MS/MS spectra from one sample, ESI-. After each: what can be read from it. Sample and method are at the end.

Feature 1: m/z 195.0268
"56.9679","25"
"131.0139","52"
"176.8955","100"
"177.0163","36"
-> Likely inorganic or metal-containing ion. This scan alone may not settle the call. The spectrum may be mixed. Elutes at 675 s. CE 40.

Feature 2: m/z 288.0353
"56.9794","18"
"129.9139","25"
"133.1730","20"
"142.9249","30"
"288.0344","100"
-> Likely inorganic or metal-containing ion. Elutes at 683 s. CE 40.

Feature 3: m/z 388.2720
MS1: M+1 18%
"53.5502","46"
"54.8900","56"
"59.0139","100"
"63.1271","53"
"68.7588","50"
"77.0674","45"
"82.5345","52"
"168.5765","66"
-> Best ion formula, uncertain: C20H38NO6-. This scan alone may not settle the call. Much of the strong signal is not assigned to this ion. Elutes at 683 s. CE 40.

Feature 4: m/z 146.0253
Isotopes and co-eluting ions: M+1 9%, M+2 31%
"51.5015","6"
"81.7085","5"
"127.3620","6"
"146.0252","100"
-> Best ion formula, uncertain: C8H4NO2-. This scan alone may not settle the call. Elutes at 683 s. CE 40.

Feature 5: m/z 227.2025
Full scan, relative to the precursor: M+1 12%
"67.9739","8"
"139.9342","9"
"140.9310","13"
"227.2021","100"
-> Ion formula C14H27O2-; adduct and structure open. Elutes at 678 s. CE 40.

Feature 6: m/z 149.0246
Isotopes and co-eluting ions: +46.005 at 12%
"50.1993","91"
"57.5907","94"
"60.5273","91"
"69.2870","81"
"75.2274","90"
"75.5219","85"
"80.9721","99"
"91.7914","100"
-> Best ion formula, uncertain: C8H5O3-. This scan alone may not settle the call. Much of the strong signal is not assigned to this ion. Elutes at 680 s. CE 40.

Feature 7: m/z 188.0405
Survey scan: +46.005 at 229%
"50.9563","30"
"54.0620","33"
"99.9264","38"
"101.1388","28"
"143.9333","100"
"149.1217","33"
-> Likely inorganic or metal-containing ion. Elutes at 681 s. CE 40.

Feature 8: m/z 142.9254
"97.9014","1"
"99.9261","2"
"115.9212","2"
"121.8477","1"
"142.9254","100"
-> Likely inorganic or metal-containing ion. Elutes at 682 s. CE 40.

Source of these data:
Source: Mus musculus
MS platform: Thermo Q Exactive HF hybrid Orbitrap
Material: anterior cingulate cortex
Genotype: Shank3b knockout
Run details: chromatography: Reversed phase; Thermo Hypersil GOLD aQ (100 x 2.1mm,1.9um); sample source: Anterior Cingulate Cortex; treatment: KO
Study: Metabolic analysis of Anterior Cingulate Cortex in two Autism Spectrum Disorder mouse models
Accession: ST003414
